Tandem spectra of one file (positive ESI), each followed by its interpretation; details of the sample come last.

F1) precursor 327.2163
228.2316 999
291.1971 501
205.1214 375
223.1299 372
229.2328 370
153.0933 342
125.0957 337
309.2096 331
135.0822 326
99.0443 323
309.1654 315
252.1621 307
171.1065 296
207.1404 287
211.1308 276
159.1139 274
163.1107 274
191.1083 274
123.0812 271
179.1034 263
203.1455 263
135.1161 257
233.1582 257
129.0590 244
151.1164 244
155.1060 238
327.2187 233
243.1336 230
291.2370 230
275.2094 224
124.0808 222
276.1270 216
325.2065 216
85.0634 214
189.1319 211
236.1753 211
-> Tentative composition C18H31O5+. This scan alone may not settle the call. Some main peaks are unassigned, so the spectrum may be mixed. Observed at 255 s.

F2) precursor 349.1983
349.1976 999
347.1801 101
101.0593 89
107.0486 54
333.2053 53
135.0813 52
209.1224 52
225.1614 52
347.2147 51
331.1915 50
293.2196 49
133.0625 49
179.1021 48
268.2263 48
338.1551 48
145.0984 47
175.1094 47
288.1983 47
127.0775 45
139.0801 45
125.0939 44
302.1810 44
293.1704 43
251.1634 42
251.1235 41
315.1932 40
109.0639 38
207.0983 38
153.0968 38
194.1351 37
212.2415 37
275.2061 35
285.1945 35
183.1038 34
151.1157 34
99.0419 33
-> Tentative composition C18H30NaO5+. Another ion of the same compound would help confirm this. Observed at 257 s.

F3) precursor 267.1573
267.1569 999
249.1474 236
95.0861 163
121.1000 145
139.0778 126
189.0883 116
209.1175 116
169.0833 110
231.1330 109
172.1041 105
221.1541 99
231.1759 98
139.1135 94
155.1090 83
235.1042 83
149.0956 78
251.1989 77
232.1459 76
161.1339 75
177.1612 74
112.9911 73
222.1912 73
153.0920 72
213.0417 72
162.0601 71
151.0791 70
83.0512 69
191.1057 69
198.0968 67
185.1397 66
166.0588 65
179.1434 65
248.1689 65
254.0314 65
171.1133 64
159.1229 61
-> Tentative composition C15H23O4+. Observed at 259 s.

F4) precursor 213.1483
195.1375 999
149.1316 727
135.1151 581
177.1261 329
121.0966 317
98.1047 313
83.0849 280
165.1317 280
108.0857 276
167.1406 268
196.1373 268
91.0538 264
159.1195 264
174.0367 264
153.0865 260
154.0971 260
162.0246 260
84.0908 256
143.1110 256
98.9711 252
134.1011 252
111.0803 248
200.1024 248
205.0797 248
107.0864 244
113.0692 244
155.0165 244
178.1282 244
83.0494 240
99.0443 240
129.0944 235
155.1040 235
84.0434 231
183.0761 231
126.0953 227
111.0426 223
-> The ion is C12H21O3+. Some main peaks are unassigned, so the spectrum may be mixed. Observed at 269 s.

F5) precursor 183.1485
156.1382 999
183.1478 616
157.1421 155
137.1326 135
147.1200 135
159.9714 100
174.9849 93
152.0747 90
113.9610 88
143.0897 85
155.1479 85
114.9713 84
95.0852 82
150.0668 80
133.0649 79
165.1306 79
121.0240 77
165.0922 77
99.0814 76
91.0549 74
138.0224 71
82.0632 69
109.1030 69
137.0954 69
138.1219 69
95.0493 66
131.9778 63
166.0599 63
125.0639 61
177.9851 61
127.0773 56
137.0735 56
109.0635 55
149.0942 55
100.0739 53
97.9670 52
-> Tentative composition C10H19N2O+. This scan alone may not settle the call. (p = 0.76). Observed at 275 s.
Peak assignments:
  91.0549: C7H7+ loss of C3H12N2O
  95.0493: C6H7O+ loss of C4H12N2
  95.0852: C7H11+ loss of C3H8N2O
  99.0814: C6H11O+ loss of C4H8N2
  109.0635: C7H9O+ loss of C3H10N2
  137.0954: C9H13O+ loss of CH6N2
  156.1382: C9H18NO+ loss of HCN
  183.1478: C10H19N2O+ (precursor)

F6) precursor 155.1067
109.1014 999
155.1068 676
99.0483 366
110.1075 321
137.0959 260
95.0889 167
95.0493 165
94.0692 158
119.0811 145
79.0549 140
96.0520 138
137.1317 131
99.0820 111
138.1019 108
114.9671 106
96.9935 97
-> Likely formula C9H14O2 ([M+H]+, ion C9H15O2+). Observed at 278 s.

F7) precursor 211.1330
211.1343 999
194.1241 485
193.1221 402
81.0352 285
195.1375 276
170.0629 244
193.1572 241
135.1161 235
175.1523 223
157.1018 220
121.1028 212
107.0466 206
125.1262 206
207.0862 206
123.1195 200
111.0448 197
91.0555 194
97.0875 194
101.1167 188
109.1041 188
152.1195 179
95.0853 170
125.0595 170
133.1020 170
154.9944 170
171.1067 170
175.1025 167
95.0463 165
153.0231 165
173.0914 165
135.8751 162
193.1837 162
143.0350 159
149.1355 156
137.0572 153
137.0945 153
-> Tentative composition C12H19O3+. Some main peaks are unassigned, so the spectrum may be mixed. Observed at 280 s.

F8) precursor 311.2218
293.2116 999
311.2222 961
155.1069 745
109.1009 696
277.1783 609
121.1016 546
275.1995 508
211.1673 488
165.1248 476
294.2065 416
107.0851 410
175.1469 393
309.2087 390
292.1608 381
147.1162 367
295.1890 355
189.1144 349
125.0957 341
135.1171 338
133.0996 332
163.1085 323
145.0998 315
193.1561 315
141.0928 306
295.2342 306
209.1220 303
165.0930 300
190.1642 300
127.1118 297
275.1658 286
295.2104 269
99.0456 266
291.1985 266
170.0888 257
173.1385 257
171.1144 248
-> Tentative composition C18H31O4+. Observed at 282 s.

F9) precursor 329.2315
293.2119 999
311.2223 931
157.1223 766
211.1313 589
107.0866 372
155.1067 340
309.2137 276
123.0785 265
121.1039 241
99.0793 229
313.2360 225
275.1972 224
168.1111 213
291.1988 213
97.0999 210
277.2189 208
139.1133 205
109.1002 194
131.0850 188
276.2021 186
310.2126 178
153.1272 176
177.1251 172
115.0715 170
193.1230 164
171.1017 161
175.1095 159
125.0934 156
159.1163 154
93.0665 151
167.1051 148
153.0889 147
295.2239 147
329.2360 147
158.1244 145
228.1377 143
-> Tentative composition C18H33O5+. (p = 0.86). Observed at 285 s.
Peak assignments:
  97.0999: C7H13+
  99.0793: C6H11O+
  107.0866: C8H11+
  109.1002: C8H13+
  131.0850: C10H11+ loss of C8H22O5
  153.1272: C10H17O+ loss of C8H16O4
  155.1067: C9H15O2+ loss of C9H18O3
  157.1223: C9H17O2+ loss of C9H16O3
  159.1163: C12H15+ loss of C6H18O5
  171.1017: C9H15O3+ loss of C9H18O2
  211.1313: C12H19O3+ loss of C6H14O2
  293.2119: C18H29O3+ loss of 2 H2O
  310.2126: C18H30O4+•
  311.2223: C18H31O4+ loss of H2O

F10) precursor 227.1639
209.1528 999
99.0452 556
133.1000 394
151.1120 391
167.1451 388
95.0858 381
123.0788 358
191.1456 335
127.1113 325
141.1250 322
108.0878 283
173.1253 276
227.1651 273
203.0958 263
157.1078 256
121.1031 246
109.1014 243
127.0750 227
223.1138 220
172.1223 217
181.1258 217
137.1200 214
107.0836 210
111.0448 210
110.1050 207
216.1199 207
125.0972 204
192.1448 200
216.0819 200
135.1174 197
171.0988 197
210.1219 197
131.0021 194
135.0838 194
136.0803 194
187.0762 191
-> Tentative composition C13H23O3+. Some main peaks are unassigned, so the spectrum may be mixed. Observed at 295 s.

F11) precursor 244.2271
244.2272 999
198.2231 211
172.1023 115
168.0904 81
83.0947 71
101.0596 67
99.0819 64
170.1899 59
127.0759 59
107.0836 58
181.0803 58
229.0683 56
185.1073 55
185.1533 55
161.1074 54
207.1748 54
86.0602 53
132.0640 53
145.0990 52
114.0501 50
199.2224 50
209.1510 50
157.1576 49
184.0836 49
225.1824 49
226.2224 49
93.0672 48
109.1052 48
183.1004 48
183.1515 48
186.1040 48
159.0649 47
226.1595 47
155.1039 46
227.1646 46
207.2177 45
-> Tentative composition C14H30NO2+. Observed at 309 s.

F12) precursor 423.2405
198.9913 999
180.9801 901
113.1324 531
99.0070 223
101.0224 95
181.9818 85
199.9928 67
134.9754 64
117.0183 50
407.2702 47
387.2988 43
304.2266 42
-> [M+H]+ of C20H38O7S; best candidate, uncertain: Docusate, CCCCC(CC)COC(=O)CC(C(=O)OCC(CC)CCCC)S(=O)(=O)O. Class: Fatty Acyls. (p = 0.62). Observed at 366 s.
Peak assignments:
  99.0070: C4H3O3+
  101.0224: C4H5O3+
  113.1324: C8H17+
  117.0183: C4H5O4+
  134.9754: C3H3O4S+
  180.9801: C4H5O6S+
  198.9913: C4H7O7S+
Structure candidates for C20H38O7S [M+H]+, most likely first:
  62% Docusate, CCCCC(CC)COC(=O)CC(C(=O)OCC(CC)CCCC)S(=O)(=O)O
  4% CC(COC(=O)CC(C(=O)OCC(C)CC(C)(C)C)S(=O)(=O)O)CC(C)(C)C
  4% CC(C)CCCC(C)OC(=O)CC(C(=O)OC(C)CCCC(C)C)S(=O)(=O)O
  3% 1,4-dioctoxy-1,4-dioxobutane-2-sulfonic acid, CCCCCCCCOC(=O)CC(C(=O)OCCCCCCCC)S(=O)(=O)O
  3% 1,4-di(octan-3-yloxy)-1,4-dioxobutane-2-sulfonic acid, CCCCCC(CC)OC(=O)CC(C(=O)OC(CC)CCCCC)S(=O)(=O)O
  24% none of these

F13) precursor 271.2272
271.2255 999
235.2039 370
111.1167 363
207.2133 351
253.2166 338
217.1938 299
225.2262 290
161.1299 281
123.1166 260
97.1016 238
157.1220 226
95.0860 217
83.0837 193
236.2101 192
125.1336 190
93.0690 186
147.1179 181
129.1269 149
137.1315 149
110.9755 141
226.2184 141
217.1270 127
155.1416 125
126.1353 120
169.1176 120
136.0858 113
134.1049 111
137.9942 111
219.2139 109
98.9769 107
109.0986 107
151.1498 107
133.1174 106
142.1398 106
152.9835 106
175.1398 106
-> Tentative composition C16H31O3+. Observed at 368 s.

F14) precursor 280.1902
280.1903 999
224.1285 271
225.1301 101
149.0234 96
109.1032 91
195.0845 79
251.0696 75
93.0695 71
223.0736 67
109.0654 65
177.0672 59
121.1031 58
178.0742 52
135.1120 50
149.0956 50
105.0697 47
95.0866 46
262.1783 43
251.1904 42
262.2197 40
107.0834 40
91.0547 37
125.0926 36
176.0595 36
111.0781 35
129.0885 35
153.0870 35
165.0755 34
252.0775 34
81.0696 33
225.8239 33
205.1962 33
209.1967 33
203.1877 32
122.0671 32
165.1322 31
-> Tentative composition C16H26NO3+. Observed at 368 s.

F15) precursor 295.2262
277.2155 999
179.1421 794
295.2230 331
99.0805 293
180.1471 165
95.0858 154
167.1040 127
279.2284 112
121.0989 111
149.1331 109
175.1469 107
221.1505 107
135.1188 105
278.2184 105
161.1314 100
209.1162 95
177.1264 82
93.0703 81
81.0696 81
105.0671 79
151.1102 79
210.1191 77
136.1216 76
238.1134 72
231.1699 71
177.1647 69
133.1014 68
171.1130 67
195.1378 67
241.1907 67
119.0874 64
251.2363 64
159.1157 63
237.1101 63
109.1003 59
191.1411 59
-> Tentatively the lipid FA 18:3;O (C18H30O3, [M+H]+). (p = 0.51). Observed at 381 s.
Peak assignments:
  81.0696: C6H9+
  93.0703: C7H9+
  95.0858: C7H11+
  99.0805: C6H11O+ loss of C12H20O2
  109.1003: C8H13+ loss of C10H18O3
  133.1014: C10H13+ loss of C8H18O3
  149.1331: C11H17+ loss of C7H14O3
  159.1157: C12H15+ loss of C6H16O3
  161.1314: C12H17+ loss of C6H14O3
  175.1469: C13H19+ loss of C5H12O3
  177.1264: C12H17O+ loss of C6H14O2
  177.1647: C13H21+ loss of C5H10O3
  179.1421: C12H19O+ loss of C6H12O2
  195.1378: C12H19O2+ loss of C6H12O
  209.1162: C12H17O3+ loss of C6H14
  251.2363: C17H31O+ loss of CO2
  277.2155: C18H29O2+ loss of H2O

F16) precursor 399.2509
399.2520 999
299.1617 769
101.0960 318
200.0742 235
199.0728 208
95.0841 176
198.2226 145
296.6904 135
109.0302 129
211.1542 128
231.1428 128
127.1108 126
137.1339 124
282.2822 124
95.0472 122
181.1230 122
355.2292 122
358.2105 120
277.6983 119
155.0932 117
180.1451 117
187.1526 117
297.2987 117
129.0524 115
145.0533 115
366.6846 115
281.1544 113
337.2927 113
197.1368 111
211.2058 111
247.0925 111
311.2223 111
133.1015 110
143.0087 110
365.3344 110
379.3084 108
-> [M+H]+ of C18H39O7P; best candidate, uncertain: Tri(butoxyethyl)phosphate, CCCCOCCOP(=O)(OCCOCCCC)OCCOCCCC. Observed at 386 s.

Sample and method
Source given for the study: environmental samples
Mass spectrometer: maXis
Setting: houses along an urbanization gradient, Amazon
Material: house surface swab
Study: Amazon urbanization - housing analysis
Tags: urbanization, housing, Amazon, environment
Repository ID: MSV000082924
